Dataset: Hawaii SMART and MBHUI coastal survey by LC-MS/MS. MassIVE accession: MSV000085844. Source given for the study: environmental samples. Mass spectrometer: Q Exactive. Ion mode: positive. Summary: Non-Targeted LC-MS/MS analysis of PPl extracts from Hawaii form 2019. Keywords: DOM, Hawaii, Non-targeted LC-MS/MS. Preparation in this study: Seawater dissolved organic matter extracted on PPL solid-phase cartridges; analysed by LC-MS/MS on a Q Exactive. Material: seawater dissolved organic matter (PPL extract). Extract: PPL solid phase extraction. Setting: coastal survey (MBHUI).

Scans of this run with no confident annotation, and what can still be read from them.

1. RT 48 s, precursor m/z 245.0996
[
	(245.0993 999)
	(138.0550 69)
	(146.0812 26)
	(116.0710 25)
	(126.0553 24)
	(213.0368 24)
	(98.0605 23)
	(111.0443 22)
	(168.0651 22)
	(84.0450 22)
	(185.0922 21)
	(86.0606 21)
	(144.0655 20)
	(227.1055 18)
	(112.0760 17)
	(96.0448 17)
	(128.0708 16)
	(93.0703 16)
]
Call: By mass alone: 138.0550 C7H8NO2+, 128.0708 C6H10NO2+, 126.0553 C6H8NO2+, 116.0710 C5H10NO2+, 112.0760 C6H10NO+, 98.0605 C5H8NO+, 96.0448 C5H6NO+, 93.0703 C7H9+, 86.0606 C4H8NO+, 84.0450 C4H6NO+. Often a marker: 84.0450 (glutamate or glutamine fragment); isomers are possible.

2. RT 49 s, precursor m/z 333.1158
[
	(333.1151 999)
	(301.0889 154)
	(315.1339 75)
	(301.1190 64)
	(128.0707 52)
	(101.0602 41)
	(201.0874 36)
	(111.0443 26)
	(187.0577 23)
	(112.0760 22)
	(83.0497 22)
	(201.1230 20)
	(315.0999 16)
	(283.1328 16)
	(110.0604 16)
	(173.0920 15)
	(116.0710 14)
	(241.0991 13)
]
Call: Mass differences fit C6H10O4 to 187.0577. By mass alone: 128.0707 C6H10NO2+, 116.0710 C5H10NO2+, 112.0760 C6H10NO+, 111.0443 C6H7O2+, 110.0604 C6H8NO+, 101.0602 C5H9O2+, 83.0497 C5H7O+.

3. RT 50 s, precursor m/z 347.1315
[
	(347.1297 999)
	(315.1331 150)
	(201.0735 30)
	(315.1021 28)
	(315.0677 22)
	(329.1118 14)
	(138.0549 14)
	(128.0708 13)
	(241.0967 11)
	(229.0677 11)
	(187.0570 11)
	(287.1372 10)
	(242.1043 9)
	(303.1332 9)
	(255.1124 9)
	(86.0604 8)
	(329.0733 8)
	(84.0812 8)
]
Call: Mass differences fit C6H10O4 to 201.0735. By mass alone: 138.0549 C7H8NO2+, 128.0708 C6H10NO2+, 86.0604 C4H8NO+, 84.0812 C5H10N+.

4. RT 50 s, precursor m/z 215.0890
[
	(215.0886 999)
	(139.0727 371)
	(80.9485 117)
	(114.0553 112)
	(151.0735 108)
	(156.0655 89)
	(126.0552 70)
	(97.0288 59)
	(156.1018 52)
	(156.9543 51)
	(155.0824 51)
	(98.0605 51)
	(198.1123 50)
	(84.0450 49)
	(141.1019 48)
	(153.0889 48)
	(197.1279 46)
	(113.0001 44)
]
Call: Best ion formula, uncertain: C8H16NaO5+. The call may need more than this one scan.

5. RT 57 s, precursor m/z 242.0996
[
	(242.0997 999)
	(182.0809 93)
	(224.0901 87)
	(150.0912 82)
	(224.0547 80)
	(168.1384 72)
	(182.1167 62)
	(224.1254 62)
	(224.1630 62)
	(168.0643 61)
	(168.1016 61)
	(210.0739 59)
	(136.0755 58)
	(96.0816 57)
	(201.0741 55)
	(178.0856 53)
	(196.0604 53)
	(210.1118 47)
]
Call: Ion C9H17NNaO5+, likely [M+Na]+ of C9H17NO5; structure open. This scan alone may not settle the call. Confidence 0.73.
Annotated peaks: 96.0816 C6H10N+ | 136.0755 C8H10NO+ | 150.0912 C9H12NO+ loss of H5NaO4 | 168.0643 C6H11NNaO3+ loss of C3H6O2 | 168.1016 C9H14NO2+ loss of H3NaO3 | 182.0809 C9H12NO3+ loss of H5NaO2 | 201.0741 C7H14NaO5+ loss of C2H3N | 210.0739 C8H13NNaO4+ loss of CH4O | 224.0901 C9H15NNaO4+ loss of H2O | 242.0997 C9H17NNaO5+ precursor

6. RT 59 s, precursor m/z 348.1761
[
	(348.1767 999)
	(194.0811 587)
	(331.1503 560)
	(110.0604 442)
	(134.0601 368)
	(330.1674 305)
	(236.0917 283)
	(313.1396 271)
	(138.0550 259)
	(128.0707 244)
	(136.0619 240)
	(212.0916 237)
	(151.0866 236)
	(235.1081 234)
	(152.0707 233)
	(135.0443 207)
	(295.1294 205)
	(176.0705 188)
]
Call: Best ion formula, uncertain: C14H26N3O7+. Confidence 0.52.
Annotated peaks: 110.0604 C6H8NO+ | 128.0707 C6H10NO2+ | 134.0601 C8H8NO+ | 135.0443 C8H7O2+ | 138.0550 C7H8NO2+ | 151.0866 C8H11N2O+ | 152.0707 C8H10NO2+ | 176.0705 C10H10NO2+ | 212.0916 C10H14NO4+ | 235.1081 C12H15N2O3+ | 236.0917 C12H14NO4+ | 295.1294 C14H19N2O5+ loss of 2 H2O + NH3 | 313.1396 C14H21N2O6+ loss of H2O + NH3 | 330.1674 C14H24N3O6+ loss of H2O | 331.1503 C14H23N2O7+ loss of NH3 | 348.1767 C14H26N3O7+ precursor

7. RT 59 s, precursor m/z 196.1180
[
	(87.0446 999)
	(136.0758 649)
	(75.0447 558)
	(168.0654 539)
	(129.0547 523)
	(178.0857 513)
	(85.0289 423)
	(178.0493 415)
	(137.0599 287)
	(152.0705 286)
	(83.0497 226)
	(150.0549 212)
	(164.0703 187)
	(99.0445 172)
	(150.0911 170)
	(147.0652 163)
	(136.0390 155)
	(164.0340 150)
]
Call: Best ion formula, uncertain: C7H18NO5+. Another ion of the same compound would help confirm this.

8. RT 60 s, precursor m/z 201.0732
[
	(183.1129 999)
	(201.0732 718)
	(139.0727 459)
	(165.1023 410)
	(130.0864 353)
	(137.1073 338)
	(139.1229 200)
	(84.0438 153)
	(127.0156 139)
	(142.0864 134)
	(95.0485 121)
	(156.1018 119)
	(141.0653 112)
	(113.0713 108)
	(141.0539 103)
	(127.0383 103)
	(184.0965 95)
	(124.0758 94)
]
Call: Best ion formula, uncertain: C7H14NaO5+. The call may need more than this one scan. Much of the strong signal is not assigned to this ion.

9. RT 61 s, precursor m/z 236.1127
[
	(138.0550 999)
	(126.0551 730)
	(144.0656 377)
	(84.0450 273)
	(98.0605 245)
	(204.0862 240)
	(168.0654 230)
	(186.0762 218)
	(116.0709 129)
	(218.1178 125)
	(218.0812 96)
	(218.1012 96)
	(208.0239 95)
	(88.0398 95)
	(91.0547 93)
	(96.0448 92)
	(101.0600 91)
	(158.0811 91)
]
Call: [M+H]+ of C9H17NO6; probably Methyl 2-acetamido-2-deoxy-glucopyranoside, COC1OC(CO)C(O)C(O)C1NC(C)=O or a near isomer. Class: Organooxygen compounds. Confidence 0.75.
Annotated peaks: 84.0450 C4H6NO+ | 88.0398 C3H6NO2+ | 91.0547 C7H7+ | 96.0448 C5H6NO+ | 98.0605 C5H8NO+ | 101.0600 C5H9O2+ | 116.0709 C5H10NO2+ | 126.0551 C6H8NO2+ | 138.0550 C7H8NO2+ loss of C2H10O4 | 144.0656 C6H10NO3+ loss of C3H8O3 | 158.0811 C7H12NO3+ loss of C2H6O3 | 168.0654 C8H10NO3+ loss of CH8O3 | 186.0762 C8H12NO4+ loss of CH6O2

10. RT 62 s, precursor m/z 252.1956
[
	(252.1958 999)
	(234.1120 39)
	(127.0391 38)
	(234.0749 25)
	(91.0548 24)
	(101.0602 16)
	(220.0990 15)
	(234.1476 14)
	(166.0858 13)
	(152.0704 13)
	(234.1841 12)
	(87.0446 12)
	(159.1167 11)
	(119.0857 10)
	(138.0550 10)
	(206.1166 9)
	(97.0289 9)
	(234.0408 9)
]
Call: Composition C15H26NO2+; not identified further.

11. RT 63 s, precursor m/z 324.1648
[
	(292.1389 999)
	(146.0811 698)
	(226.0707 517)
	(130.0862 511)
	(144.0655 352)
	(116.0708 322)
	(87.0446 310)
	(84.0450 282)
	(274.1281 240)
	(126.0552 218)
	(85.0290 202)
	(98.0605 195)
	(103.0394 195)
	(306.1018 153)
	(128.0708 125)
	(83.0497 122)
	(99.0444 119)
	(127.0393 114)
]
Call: Ion C13H26NO8+, likely [M+H]+ of C13H25NO8; structure open. Class: Organooxygen compounds. Confidence 0.95.
Annotated peaks: 83.0497 C5H7O+ | 84.0450 C4H6NO+ | 85.0290 C4H5O2+ | 87.0446 C4H7O2+ | 98.0605 C5H8NO+ | 99.0444 C5H7O2+ | 103.0394 C4H7O3+ | 116.0708 C5H10NO2+ | 126.0552 C6H8NO2+ | 127.0393 C6H7O3+ | 128.0708 C6H10NO2+ | 130.0862 C6H12NO2+ | 144.0655 C6H10NO3+ | 146.0811 C6H12NO3+

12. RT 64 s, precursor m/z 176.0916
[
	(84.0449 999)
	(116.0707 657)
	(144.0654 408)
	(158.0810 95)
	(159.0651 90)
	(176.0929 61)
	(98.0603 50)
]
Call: [M+H]+ of C7H13NO4; best candidate, uncertain: dimethyl 2-aminopentanedioate, COC(=O)CCC(N)C(=O)OC. Class: Carboxylic acids and derivatives. Confidence 0.70.
Annotated peaks: 84.0449 C4H6NO+ loss of C3H8O3 | 98.0603 C5H8NO+ loss of C2H6O3 | 116.0707 C5H10NO2+ loss of C2H4O2 | 144.0654 C6H10NO3+ loss of CH4O | 158.0810 C7H12NO3+ loss of H2O | 159.0651 C7H11O4+ loss of NH3 | 176.0929 C7H14NO4+ precursor
Structure candidates for C7H13NO4 [M+H]+, most likely first: dimethyl 2-aminopentanedioate, COC(=O)CCC(N)C(=O)OC, p=0.70 | other, p=0.30

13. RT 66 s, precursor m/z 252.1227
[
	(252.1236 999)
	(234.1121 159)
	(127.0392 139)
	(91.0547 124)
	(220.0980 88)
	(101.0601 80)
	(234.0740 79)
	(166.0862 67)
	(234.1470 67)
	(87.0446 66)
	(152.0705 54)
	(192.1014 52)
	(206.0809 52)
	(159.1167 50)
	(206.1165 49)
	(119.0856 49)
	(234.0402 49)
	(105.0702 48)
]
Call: Composition C13H18NO4+; not identified further. Confidence 0.98.
Annotated peaks: 87.0446 C4H7O2+ | 91.0547 C7H7+ | 101.0601 C5H9O2+ | 105.0702 C8H9+ | 119.0856 C9H11+ | 127.0392 C6H7O3+ | 152.0705 C8H10NO2+ | 159.1167 C12H15+ loss of CH3NO4 | 166.0862 C9H12NO2+ loss of C4H6O2 | 206.0809 C11H12NO3+ loss of C2H6O | 220.0980 C12H14NO3+ loss of CH4O | 252.1236 C13H18NO4+ precursor

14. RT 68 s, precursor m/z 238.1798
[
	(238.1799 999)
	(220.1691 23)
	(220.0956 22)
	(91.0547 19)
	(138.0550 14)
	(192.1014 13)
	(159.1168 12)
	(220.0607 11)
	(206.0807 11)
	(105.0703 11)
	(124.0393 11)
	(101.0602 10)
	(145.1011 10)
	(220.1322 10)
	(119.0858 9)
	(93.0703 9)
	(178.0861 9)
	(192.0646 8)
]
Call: Mass differences fit H2O to 220.1691. By mass alone: 138.0550 C7H8NO2+, 124.0393 C6H6NO2+, 119.0858 C9H11+, 105.0703 C8H9+, 101.0602 C5H9O2+, 93.0703 C7H9+, 91.0547 C7H7+. Often a marker: 91.0547 (benzyl or tropylium); isomers are possible.

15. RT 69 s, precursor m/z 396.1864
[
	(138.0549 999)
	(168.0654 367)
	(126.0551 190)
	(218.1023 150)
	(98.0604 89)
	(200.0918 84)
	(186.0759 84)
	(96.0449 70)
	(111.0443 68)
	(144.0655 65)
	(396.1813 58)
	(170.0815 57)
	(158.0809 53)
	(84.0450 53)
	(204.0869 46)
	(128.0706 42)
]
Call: [M+H]+ of C16H29NO10; a weak lead is COC1OC(C)C(OC2OC(CO)C(O)C(OC)C2NC(C)=O)C(O)C1O or something close to it. Class: Organooxygen compounds. Confidence 0.51.
Annotated peaks: 84.0450 C4H6NO+ | 96.0449 C5H6NO+ | 98.0604 C5H8NO+ | 111.0443 C6H7O2+ | 126.0551 C6H8NO2+ | 128.0706 C6H10NO2+ | 138.0549 C7H8NO2+ | 144.0655 C6H10NO3+ | 158.0809 C7H12NO3+ | 168.0654 C8H10NO3+ | 170.0815 C8H12NO3+ | 186.0759 C8H12NO4+ | 200.0918 C9H14NO4+ | 204.0869 C8H14NO5+ | 218.1023 C9H16NO5+

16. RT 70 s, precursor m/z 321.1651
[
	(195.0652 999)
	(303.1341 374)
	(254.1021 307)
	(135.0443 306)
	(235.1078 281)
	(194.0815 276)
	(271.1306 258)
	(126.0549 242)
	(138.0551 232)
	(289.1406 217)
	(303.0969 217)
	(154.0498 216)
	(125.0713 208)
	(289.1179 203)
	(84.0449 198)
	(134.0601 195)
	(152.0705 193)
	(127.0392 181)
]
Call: Mass differences fit CH4O to 289.1406. By mass alone: 138.0551 C7H8NO2+, 134.0601 C8H8NO+, 127.0392 C6H7O3+, 126.0549 C6H8NO2+, 125.0713 C6H9N2O+, 84.0449 C4H6NO+. Often a marker: 84.0449 (glutamate or glutamine fragment); isomers are possible.

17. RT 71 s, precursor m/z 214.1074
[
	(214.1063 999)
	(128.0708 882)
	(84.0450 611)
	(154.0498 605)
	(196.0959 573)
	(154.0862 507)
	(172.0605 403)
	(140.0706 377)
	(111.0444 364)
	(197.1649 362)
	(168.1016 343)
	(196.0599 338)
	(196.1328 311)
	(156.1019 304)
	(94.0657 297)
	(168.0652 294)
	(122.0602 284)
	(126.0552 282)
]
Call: Mass differences fit C3H6 to 172.0605, CH2O2 to 168.1016, C2H6O to 168.0652, C2H4O2 to 154.0862. By mass alone: 140.0706 C7H10NO2+, 128.0708 C6H10NO2+, 126.0552 C6H8NO2+, 122.0602 C7H8NO+, 111.0444 C6H7O2+, 94.0657 C6H8N+, 84.0450 C4H6NO+. Often a marker: 84.0450 (glutamate or glutamine fragment); isomers are possible.

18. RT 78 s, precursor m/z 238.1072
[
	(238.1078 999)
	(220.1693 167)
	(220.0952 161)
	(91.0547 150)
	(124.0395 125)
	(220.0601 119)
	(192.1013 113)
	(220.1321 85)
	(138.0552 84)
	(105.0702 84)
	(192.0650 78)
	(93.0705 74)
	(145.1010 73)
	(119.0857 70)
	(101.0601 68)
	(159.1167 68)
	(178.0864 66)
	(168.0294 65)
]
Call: Ion C12H16NO4+, likely [M+H]+ of C12H15NO4; structure open. Confidence 0.82.
Annotated peaks: 91.0547 C7H7+ | 93.0705 C7H9+ | 101.0601 C5H9O2+ | 105.0702 C8H9+ | 119.0857 C9H11+ | 124.0395 C6H6NO2+ | 138.0552 C7H8NO2+ | 145.1010 C11H13+ loss of CH3NO4 | 168.0294 C7H6NO4+ loss of C5H10 | 178.0864 C10H12NO2+ loss of C2H4O2 | 238.1078 C12H16NO4+ precursor

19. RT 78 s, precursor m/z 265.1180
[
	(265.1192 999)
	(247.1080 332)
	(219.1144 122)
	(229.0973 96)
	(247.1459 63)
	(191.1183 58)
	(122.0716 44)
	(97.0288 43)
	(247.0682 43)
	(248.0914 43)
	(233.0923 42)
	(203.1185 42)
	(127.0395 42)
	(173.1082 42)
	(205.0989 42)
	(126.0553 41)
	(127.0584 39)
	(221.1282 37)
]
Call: Ion C13H17N2O4+, likely [M+H]+ of C13H16N2O4; structure open. Confidence 0.74.
Annotated peaks: 97.0288 C5H5O2+ | 126.0553 C6H8NO2+ | 127.0395 C6H7O3+ | 173.1082 C11H13N2+ loss of C2H4O4 | 191.1183 C11H15N2O+ loss of C2H2O3 | 203.1185 C12H15N2O+ loss of CH2O3 | 219.1144 C12H15N2O2+ loss of CH2O2 | 221.1282 C12H17N2O2+ loss of CO2 | 229.0973 C13H13N2O2+ loss of 2 H2O | 233.0923 C12H13N2O3+ loss of CH4O | 247.1080 C13H15N2O3+ loss of H2O | 265.1192 C13H17N2O4+ precursor
Structure candidates for C13H16N2O4 [M+H]+, most likely first: Phenylacetylglutamine, NC(=O)CCC(NC(=O)Cc1ccccc1)C(=O)O, p=0.29 | other, p=0.71

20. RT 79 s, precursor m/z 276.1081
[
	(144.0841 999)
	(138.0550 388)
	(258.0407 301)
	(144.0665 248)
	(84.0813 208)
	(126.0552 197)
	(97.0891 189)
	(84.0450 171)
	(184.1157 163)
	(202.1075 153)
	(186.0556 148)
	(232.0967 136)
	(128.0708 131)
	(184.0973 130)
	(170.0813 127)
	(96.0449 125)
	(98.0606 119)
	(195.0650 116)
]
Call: Best ion formula, uncertain: C11H18NO7+. Class: Organooxygen compounds. This scan alone may not settle the call. Confidence 0.86.
Annotated peaks: 84.0450 C4H6NO+ | 84.0813 C5H10N+ | 96.0449 C5H6NO+ | 98.0606 C5H8NO+ | 126.0552 C6H8NO2+ | 128.0708 C6H10NO2+ | 138.0550 C7H8NO2+ | 144.0665 C6H10NO3+ | 170.0813 C8H12NO3+ | 184.0973 C9H14NO3+ loss of C2H4O4 | 186.0556 C11H8NO2+ loss of H10O5 | 195.0650 C10H11O4+ loss of CH7NO3 | 202.1075 C9H16NO4+ loss of C2H2O3

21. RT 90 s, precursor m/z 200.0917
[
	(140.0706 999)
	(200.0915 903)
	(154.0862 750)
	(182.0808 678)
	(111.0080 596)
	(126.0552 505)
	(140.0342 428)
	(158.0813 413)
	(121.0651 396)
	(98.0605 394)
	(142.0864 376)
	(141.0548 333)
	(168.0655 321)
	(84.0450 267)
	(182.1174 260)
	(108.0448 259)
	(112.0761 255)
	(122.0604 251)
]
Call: Ion C9H14NO4+, likely [M+H]+ of C9H13NO4; structure open. Confidence 0.83.
Annotated peaks: 84.0450 C4H6NO+ | 98.0605 C5H8NO+ | 108.0448 C6H6NO+ loss of C3H8O3 | 111.0080 C5H3O3+ loss of C4H11NO | 112.0761 C6H10NO+ loss of C3H4O3 | 121.0651 C8H9O+ loss of CH5NO3 | 122.0604 C7H8NO+ loss of C2H6O3 | 126.0552 C6H8NO2+ loss of C3H6O2 | 140.0342 C6H6NO3+ loss of C3H8O | 140.0706 C7H10NO2+ loss of C2H4O2 | 141.0548 C7H9O3+ loss of C2H5NO | 142.0864 C7H12NO2+ loss of C2H2O2 | 154.0862 C8H12NO2+ loss of CH2O2 | 158.0813 C7H12NO3+ loss of C2H2O | 168.0655 C8H10NO3+ loss of CH4O | 182.0808 C9H12NO3+ loss of H2O | 200.0915 C9H14NO4+ precursor

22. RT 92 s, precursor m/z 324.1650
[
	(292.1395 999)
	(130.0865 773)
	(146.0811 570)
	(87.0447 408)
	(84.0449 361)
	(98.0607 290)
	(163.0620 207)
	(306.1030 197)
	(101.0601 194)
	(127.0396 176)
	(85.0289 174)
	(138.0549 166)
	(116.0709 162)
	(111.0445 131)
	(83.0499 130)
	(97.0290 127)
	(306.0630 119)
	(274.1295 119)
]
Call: Best ion formula, uncertain: C13H26NO8+. Confidence 0.69.
Annotated peaks: 83.0499 C5H7O+ | 84.0449 C4H6NO+ | 85.0289 C4H5O2+ | 87.0447 C4H7O2+ | 97.0290 C5H5O2+ | 98.0607 C5H8NO+ | 101.0601 C5H9O2+ | 111.0445 C6H7O2+ | 116.0709 C5H10NO2+ | 127.0396 C6H7O3+ | 130.0865 C6H12NO2+ | 138.0549 C7H8NO2+ | 146.0811 C6H12NO3+ | 274.1295 C12H20NO6+ loss of CH6O2 | 292.1395 C12H22NO7+ loss of CH4O

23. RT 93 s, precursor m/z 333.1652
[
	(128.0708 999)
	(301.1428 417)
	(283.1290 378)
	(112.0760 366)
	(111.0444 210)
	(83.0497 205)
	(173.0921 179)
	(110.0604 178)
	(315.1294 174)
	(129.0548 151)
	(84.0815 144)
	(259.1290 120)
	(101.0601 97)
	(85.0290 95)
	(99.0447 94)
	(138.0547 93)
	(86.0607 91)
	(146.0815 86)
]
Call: Ion C14H25N2O7+, likely [M+H]+ of C14H24N2O7; structure open. Confidence 0.72.
Annotated peaks: 83.0497 C5H7O+ | 84.0815 C5H10N+ | 85.0290 C4H5O2+ | 86.0607 C4H8NO+ | 99.0447 C5H7O2+ | 101.0601 C5H9O2+ | 110.0604 C6H8NO+ | 111.0444 C6H7O2+ | 112.0760 C6H10NO+ | 128.0708 C6H10NO2+ | 129.0548 C6H9O3+ | 138.0547 C7H8NO2+ | 146.0815 C6H12NO3+ | 173.0921 C7H13N2O3+ | 259.1290 C11H19N2O5+ loss of C3H6O2 | 283.1290 C13H19N2O5+ loss of CH6O2

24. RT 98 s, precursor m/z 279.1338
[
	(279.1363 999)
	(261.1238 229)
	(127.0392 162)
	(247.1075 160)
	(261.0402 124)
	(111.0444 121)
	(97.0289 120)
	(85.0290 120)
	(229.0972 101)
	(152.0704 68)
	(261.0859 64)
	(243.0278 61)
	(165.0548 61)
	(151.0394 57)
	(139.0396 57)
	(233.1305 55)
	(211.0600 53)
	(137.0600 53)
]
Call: Ion C14H19N2O4+, likely [M+H]+ of C14H18N2O4; structure open. Confidence 0.79.
Annotated peaks: 85.0290 C4H5O2+ | 97.0289 C5H5O2+ | 111.0444 C6H7O2+ | 127.0392 C6H7O3+ | 137.0600 C8H9O2+ | 139.0396 C7H7O3+ | 151.0394 C8H7O3+ | 152.0704 C8H10NO2+ | 165.0548 C9H9O3+ | 229.0972 C13H13N2O2+ loss of CH6O2 | 261.1238 C14H17N2O3+ loss of H2O | 279.1363 C14H19N2O4+ precursor

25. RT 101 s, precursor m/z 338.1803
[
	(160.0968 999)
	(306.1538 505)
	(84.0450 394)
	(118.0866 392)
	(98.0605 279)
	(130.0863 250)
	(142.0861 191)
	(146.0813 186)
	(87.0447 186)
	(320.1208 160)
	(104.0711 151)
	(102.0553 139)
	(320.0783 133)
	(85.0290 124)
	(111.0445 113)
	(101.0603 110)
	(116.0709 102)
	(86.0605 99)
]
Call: Ion C14H28NO8+, likely [M+H]+ of C14H27NO8; structure open. Confidence 0.87.
Annotated peaks: 84.0450 C4H6NO+ | 85.0290 C4H5O2+ | 86.0605 C4H8NO+ | 87.0447 C4H7O2+ | 98.0605 C5H8NO+ | 101.0603 C5H9O2+ | 102.0553 C4H8NO2+ | 104.0711 C4H10NO2+ | 111.0445 C6H7O2+ | 116.0709 C5H10NO2+ | 118.0866 C5H12NO2+ | 130.0863 C6H12NO2+ | 142.0861 C7H12NO2+ | 146.0813 C6H12NO3+ | 160.0968 C7H14NO3+
